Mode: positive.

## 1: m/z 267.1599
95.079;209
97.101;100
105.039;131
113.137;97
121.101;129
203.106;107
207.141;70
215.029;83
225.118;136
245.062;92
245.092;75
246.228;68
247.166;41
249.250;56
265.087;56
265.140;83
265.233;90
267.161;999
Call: Neutral losses: C2H4O2 to 207.141, C6H10O4 to 121.101. Small ions: 97.101 C7H13+. Elutes at 1.6 min.

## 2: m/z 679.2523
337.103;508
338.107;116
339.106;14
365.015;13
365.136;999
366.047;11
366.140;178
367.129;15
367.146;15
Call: Tentative formulas, best first: C28H43N2O17+ 0.08. Elutes at 2.0 min.

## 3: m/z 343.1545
82.043;14
105.034;162 <C7H5O+>
106.041;57
162.988;13
163.009;10
163.076;999 <C10H11O2+>
164.033;21
164.082;117
165.081;20
177.000;18
214.947;12
218.091;13
221.075;19
229.075;18
261.111;16
323.301;19
331.123;18
331.189;12
341.156;12
341.201;11
Call: [M+H]+ of C20H22O5; best candidate, uncertain: Di(propylene glycol) dibenzoate, CC(COCC(C)OC(=O)c1ccccc1)OC(=O)c1ccccc1. Estimated probability 0.60. Elutes at 1.9 min.
Structure candidates for C20H22O5 [M+H]+, most likely first: Di(propylene glycol) dibenzoate, CC(COCC(C)OC(=O)c1ccccc1)OC(=O)c1ccccc1 0.60; 2-(2-benzoyloxypropoxy)propyl benzoate, CC(COC(=O)c1ccccc1)OCC(C)OC(=O)c1ccccc1 0.11; 3-(3-benzoyloxypropoxy)propyl benzoate, O=C(OCCCOCCCOC(=O)c1ccccc1)c1ccccc1 0.10; 2-(1-benzoyloxypropan-2-yloxy)propyl benzoate, CC(COC(=O)c1ccccc1)OC(C)COC(=O)c1ccccc1 0.09; something else 0.10

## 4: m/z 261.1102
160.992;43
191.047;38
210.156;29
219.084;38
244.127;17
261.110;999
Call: Best ion formula, uncertain: C13H18NaO4+. Another ion of the same compound would help confirm this. Elutes at 2.0 min.

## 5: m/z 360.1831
105.038;108
163.040;159 <C9H7O3+>
163.075;999 <C10H11O2+>
163.170;19
164.042;38
164.078;117
185.113;60
215.118;60
255.075;64
282.796;72
317.994;42
333.167;41 <C19H25O5+>
339.200;24
343.116;32
344.125;43
344.162;28
357.223;33
Call: [M+NH4]+ of C20H22O5; probably Di(propylene glycol) dibenzoate, CC(COCC(C)OC(=O)c1ccccc1)OC(=O)c1ccccc1 or a near isomer. A better scan would help confirm this. Estimated probability 0.79. Elutes at 1.5 min.
Structure candidates for C20H22O5 [M+NH4]+, most likely first: Di(propylene glycol) dibenzoate, CC(COCC(C)OC(=O)c1ccccc1)OC(=O)c1ccccc1 0.46; 2-(2-benzoyloxypropoxy)propyl benzoate, CC(COC(=O)c1ccccc1)OCC(C)OC(=O)c1ccccc1 0.19; 2-(1-benzoyloxypropan-2-yloxy)propyl benzoate, CC(COC(=O)c1ccccc1)OC(C)COC(=O)c1ccccc1 0.09; 3-(3-benzoyloxypropoxy)propyl benzoate, O=C(OCCCOCCCOC(=O)c1ccccc1)c1ccccc1 0.08; something else 0.18

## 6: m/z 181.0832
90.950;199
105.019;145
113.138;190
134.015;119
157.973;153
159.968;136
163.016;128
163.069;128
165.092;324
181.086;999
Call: Best ion formula, uncertain: C10H13O3+. A better scan would help confirm this. Elutes at 1.7 min.

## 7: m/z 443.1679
187.024;54 <C7H7O6+>
199.071;30
204.954;72
233.021;47
233.077;999 <C11H14NaO4+>
233.166;74
234.036;85
234.078;229
261.110;51
265.146;54 <C15H21O4+>
285.035;77 <C13H10NaO6+>
290.009;20
337.104;104
339.080;101
383.117;103
399.078;57
439.759;51
Call: Best ion formula, uncertain: C22H28NaO8+. A better scan would help confirm this. Estimated probability 0.78. Elutes at 1.6 min.

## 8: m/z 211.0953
95.086;103 <C7H11+>
105.034;332 <C7H5O+ benzoyl>
106.043;90
111.117;76 <C8H15+>
135.109;73
146.004;91
149.017;53
149.061;999 <C9H9O2+ (piece *CCOC(=O)c1ccccc1)>
150.056;76
169.078;87
205.051;52
211.093;211
Call: Likely 2-(2-Hydroxyethoxy)ethyl benzoate, O=C(OCCOCCO)c1ccccc1 (C11H14O4, [M+H]+). Estimated probability 0.79. Elutes at 2.0 min.
Structure candidates for C11H14O4 [M+H]+, most likely first: 2-(2-Hydroxyethoxy)ethyl benzoate, O=C(OCCOCCO)c1ccccc1 0.79; something else 0.21

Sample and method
Acquired on: maXis
Study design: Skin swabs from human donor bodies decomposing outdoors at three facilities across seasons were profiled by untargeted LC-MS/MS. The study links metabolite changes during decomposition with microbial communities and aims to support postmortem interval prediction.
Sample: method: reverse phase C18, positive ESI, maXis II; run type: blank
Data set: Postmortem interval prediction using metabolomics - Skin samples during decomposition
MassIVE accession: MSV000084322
